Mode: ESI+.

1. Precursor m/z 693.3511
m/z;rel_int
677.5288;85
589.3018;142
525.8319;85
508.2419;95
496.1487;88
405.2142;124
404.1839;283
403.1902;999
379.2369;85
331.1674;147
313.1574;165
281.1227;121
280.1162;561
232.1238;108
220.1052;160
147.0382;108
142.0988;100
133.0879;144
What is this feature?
No confident match or formula. RT = 4.6 min

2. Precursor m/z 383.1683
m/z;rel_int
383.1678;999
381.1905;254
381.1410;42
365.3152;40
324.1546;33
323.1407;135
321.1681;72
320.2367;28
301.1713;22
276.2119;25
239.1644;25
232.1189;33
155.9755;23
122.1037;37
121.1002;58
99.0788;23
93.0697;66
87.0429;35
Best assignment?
Ion formula probably C17H28NaO8+. A better scan would help confirm this. RT = 4.6 min

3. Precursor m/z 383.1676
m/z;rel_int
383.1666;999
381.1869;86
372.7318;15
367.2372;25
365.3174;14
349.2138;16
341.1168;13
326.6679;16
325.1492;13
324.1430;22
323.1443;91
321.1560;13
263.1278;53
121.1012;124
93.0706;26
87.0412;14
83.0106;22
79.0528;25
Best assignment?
Ion formula probably C17H28NaO8+. RT = 4.6 min

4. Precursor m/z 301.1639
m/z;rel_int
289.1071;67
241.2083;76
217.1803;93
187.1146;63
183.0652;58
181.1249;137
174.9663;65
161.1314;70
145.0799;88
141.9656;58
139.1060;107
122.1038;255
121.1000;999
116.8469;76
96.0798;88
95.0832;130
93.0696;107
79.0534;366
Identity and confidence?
Ion formula probably C15H25O6+. RT = 4.6 min.
Peak formulas, by exact mass: 79.0534 = C6H7+; 93.0696 = C7H9+; 121.1000 = C9H13+; 161.1314 = C12H17+; 183.0652 = C9H11O4+

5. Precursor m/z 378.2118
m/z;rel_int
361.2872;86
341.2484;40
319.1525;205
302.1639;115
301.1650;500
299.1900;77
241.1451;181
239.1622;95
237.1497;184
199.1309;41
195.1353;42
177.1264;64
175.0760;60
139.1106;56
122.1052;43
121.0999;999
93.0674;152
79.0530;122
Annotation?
Composition C17H32NO8+; not identified further. A better scan would help confirm this. RT = 4.6 min.
Peak formulas, by exact mass: 79.0530 = C6H7+; 121.0999 = C9H13+; 139.1106 = C9H15O+; 177.1264 = C12H17O+; 199.1309 = C11H19O3+; 239.1622 = C14H23O3+; 241.1451 = C16H19NO+•

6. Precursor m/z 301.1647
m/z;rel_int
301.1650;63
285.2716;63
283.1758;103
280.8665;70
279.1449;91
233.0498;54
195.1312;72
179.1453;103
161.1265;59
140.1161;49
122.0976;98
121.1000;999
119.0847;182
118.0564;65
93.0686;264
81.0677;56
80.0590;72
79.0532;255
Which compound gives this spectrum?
Ion C15H25O6+, likely [M+H]+ of C15H24O6; structure open. RT = 4.6 min.
Peak formulas, by exact mass: 79.0532 = C6H7+; 93.0686 = C7H9+; 119.0847 = C9H11+; 121.1000 = C9H13+; 301.1650 = C15H25O6+ precursor

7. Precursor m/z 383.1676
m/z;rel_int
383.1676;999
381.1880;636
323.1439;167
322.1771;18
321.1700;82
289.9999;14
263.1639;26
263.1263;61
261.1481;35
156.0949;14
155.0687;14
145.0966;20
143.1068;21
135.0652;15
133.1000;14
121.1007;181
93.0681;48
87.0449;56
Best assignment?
Ion C17H28NaO8+, likely [M+Na]+ of C17H28O8; structure open. RT = 4.6 min

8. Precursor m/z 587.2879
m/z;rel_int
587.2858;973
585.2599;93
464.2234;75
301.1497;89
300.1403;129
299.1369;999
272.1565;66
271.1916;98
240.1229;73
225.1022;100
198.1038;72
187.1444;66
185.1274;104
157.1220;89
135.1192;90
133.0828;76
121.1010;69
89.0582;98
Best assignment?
Ion formula probably C33H39N4O6+. A better scan would help confirm this. RT = 4.6 min.
Peak formulas, by exact mass: 121.1010 = C9H13+; 157.1220 = C9H17O2+; 185.1274 = C9H17N2O2+; 225.1022 = C14H13N2O+; 240.1229 = C12H18NO4+; 299.1369 = C17H19N2O3+; 301.1497 = C12H21N4O5+; 587.2858 = C33H39N4O6+ precursor
Possible structures for C33H38N4O6 [M+H]+ (probability): CC=C1C(=Cc2[nH]c(C=c3[nH]c(=CC4=NC(=O)C(CC)=C4C)c(C)c3CCC(=O)O)c(CCC(=O)O)c2C)N=C(O)C1C, p=0.15; C=Cc1c(CC2=NC(=O)C(CCC(=O)O)=C2C)[nH]c(Cc2[nH]c(CC3=NC(=O)C(CCC(=O)O)=C3C)c(C)c2CC)c1C, p=0.03; other, p=0.82

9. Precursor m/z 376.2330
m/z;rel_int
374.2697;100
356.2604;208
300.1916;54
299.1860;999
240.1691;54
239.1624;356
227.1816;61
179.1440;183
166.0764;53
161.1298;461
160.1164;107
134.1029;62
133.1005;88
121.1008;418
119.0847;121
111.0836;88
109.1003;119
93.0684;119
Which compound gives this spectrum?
Composition C18H34NO7+; not identified further. A better scan would help confirm this. RT = 4.7 min

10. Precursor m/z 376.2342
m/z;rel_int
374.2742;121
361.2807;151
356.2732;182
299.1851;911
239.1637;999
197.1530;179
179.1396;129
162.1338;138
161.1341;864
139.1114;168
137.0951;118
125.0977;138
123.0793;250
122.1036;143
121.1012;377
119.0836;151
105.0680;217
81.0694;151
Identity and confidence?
Ion C18H34NO7+, likely [M+NH4]+ of C18H30O7; structure open. A better scan would help confirm this. RT = 4.7 min.
Peak formulas, by exact mass: 81.0694 = C6H9+; 121.1012 = C9H13+; 123.0793 = C8H11O+; 137.0951 = C9H13O+; 139.1114 = C9H15O+; 197.1530 = C12H21O2+; 239.1637 = C14H23O3+; 299.1851 = C16H27O5+ loss of C2H7NO2

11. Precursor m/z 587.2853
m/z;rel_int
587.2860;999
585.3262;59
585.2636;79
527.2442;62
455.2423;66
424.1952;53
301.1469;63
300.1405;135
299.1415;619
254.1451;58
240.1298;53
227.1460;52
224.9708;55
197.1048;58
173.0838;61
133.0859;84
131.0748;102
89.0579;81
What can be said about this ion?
Ion formula probably C33H39N4O6+. Likely class: Tetrapyrroles and derivatives. RT = 4.7 min.
Peak formulas, by exact mass: 299.1415 = C22H19O+; 300.1405 = C12H20N4O5+•; 455.2423 = C28H31N4O2+; 587.2860 = C33H39N4O6+ precursor
Possible structures for C33H38N4O6 [M+H]+ (probability): CC=C1C(=Cc2[nH]c(C=c3[nH]c(=CC4=NC(=O)C(CC)=C4C)c(C)c3CCC(=O)O)c(CCC(=O)O)c2C)N=C(O)C1C, p=0.15; other, p=0.85

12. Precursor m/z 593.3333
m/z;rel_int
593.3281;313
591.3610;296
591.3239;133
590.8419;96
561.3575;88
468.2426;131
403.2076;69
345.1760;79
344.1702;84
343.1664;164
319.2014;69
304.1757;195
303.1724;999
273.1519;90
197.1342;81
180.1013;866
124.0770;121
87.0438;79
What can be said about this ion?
Ion C33H45N4O6+, likely [M+H]+ of C33H44N4O6; structure open. Likely class: Tetrapyrroles and derivatives. RT = 4.7 min.
Peak formulas, by exact mass: 87.0438 = C4H7O2+; 180.1013 = C10H14NO2+; 303.1724 = C22H23O+; 319.2014 = C18H27N2O3+; 343.1664 = C24H23O2+; 345.1760 = C14H25N4O6+; 593.3281 = C33H45N4O6+ precursor
Possible structures for C33H44N4O6 [M+H]+ (probability): Urobilinogen, CCC1=C(C)C(Cc2[nH]c(Cc3[nH]c(CC4NC(=O)C(C)=C4CC)c(C)c3CCC(=O)O)c(CCC(=O)O)c2C)NC1=O, p=0.47; CCC1=C(C)C(Cc2[nH]c(Cc3[nH]c(CC4NC(=O)C(CC)=C4C)c(C)c3CCC(=O)O)c(CCC(=O)O)c2C)NC1=O, p=0.05; CCC1=C(C)C(Cc2[nH]c(Cc3[nH]c(C=C4NC(=O)C(C)C4CC)c(C)c3CCC(=O)O)c(CCC(=O)O)c2C)NC1=O, p=0.04; C=CC1=C(O)NC(Cc2[nH]c(Cc3[nH]c(C=C4NC(=O)C(C)C4CC)c(C)c3CCC(=O)O)c(CCC(=O)O)c2C)C1C, p=0.03; CC=C1C(=O)NC(Cc2[nH]c(Cc3[nH]c(C=C4NC(=O)C(C)C4CC)c(C)c3CCC(=O)O)c(CCC(=O)O)c2C)C1C, p=0.03; other, p=0.38

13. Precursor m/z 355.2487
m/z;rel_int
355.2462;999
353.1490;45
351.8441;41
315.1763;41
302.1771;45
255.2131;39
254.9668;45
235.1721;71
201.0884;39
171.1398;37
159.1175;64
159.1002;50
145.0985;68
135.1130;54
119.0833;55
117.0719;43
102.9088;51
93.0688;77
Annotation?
Ion formula probably C20H35O5+. RT = 4.7 min

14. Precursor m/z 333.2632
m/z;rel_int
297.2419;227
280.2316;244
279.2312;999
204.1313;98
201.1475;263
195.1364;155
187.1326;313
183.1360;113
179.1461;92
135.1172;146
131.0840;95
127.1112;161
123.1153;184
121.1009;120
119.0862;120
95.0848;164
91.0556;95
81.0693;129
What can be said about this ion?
Ion C18H37O5+, likely [M+H]+ of C18H36O5; structure open. RT = 4.7 min.
Peak formulas, by exact mass: 81.0693 = C6H9+; 95.0848 = C7H11+; 121.1009 = C9H13+; 123.1153 = C9H15+; 127.1112 = C8H15O+; 131.0840 = C10H11+; 183.1360 = C11H19O2+; 187.1326 = C10H19O3+; 201.1475 = C11H21O3+; 279.2312 = C18H31O2+ loss of 3 H2O; 297.2419 = C18H33O3+ loss of 2 H2O
Possible structures for C18H36O5 [M+H]+ (probability): 9,10,12-trihydroxyoctadecanoic acid, CCCCCCC(O)CC(O)C(O)CCCCCCCC(=O)O, p=0.05; 9,10,13-trihydroxystearic acid, CCCCCC(O)CCC(O)C(O)CCCCCCCC(=O)O, p=0.04; Isophloionolic acid, O=C(O)CCCCCCCC(O)C(O)CCCCCCCCO, p=0.04; other, p=0.87

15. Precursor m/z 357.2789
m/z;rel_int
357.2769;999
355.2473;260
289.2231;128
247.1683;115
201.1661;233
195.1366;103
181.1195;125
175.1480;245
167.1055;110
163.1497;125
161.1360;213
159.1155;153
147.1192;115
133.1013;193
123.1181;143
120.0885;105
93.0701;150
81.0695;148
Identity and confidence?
Ion formula probably C24H37O2+. RT = 4.8 min

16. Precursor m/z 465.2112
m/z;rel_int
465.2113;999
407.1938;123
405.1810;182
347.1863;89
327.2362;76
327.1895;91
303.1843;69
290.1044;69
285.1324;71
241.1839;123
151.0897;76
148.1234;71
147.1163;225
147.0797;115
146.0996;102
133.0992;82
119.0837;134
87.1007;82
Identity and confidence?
Small ions: 147.1163 C11H15+. RT = 4.8 min

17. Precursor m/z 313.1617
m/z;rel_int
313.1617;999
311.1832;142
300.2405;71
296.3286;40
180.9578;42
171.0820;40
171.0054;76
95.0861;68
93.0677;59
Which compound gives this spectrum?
Ion formula probably C14H26NaO6+. This ion alone may not settle the call. RT = 4.8 min

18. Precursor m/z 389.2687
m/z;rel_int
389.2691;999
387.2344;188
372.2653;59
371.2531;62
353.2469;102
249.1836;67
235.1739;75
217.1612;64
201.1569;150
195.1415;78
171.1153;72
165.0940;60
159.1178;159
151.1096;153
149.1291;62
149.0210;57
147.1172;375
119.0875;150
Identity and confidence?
Ion formula probably C24H37O4+. RT = 4.8 min

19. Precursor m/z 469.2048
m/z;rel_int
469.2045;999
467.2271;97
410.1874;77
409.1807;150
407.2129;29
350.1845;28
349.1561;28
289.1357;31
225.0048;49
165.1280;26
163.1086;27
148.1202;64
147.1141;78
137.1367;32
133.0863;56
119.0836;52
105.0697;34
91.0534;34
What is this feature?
Ion formula probably C21H34NaO10+. A better scan would help confirm this. RT = 4.8 min

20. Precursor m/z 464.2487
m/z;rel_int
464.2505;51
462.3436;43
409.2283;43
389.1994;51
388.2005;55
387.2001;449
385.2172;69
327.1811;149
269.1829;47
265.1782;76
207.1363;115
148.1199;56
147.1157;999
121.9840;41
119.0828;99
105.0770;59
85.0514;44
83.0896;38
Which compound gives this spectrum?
Ion C21H38NO10+, likely [M+NH4]+ of C21H34O10; structure open. A better scan would help confirm this. RT = 4.9 min.
Peak formulas, by exact mass: 147.1157 = C11H15+; 207.1363 = C13H19O2+; 265.1782 = C16H25O3+; 327.1811 = C20H25NO3+•; 387.2001 = C19H31O8+ loss of C2H7NO2; 464.2505 = C21H38NO10+ precursor

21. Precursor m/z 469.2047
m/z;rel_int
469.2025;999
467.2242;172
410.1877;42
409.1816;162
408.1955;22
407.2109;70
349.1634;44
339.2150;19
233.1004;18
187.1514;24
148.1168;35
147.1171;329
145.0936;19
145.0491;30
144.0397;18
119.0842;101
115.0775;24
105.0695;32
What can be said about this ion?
Ion formula probably C21H34NaO10+. A better scan would help confirm this. RT = 4.9 min

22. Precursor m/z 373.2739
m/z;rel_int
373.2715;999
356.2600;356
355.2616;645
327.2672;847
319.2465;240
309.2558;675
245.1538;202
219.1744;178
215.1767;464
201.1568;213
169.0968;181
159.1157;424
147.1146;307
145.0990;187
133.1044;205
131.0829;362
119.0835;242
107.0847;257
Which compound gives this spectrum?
Composition C24H37O3+; not identified further. RT = 4.9 min

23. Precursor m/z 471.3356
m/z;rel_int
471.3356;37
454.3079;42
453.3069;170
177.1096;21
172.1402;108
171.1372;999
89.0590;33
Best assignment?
Candidate ion formulas, none certain: C24H47N4O3S+ (score 0.11, explains 66%). RT = 4.9 min

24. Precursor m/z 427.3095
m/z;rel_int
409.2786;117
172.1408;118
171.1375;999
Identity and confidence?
Small ions: 171.1375 C10H19O2+. Candidate ion formulas, none certain: C22H43N4O2S+ (score 0.21, explains 67%). RT = 4.9 min

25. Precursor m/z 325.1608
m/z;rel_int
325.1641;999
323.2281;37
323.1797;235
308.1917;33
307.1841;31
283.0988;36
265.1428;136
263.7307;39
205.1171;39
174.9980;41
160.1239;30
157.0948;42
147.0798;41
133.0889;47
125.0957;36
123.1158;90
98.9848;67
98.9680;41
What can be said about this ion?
Small ions: 125.0957 C8H13O+, 123.1158 C9H15+. RT = 4.9 min

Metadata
Organism: Homo sapiens
Acquired on: maXis impact HD
Sample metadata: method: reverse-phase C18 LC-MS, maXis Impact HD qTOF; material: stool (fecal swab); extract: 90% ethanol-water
Title: American Gut Phase 1 - Metabolomics
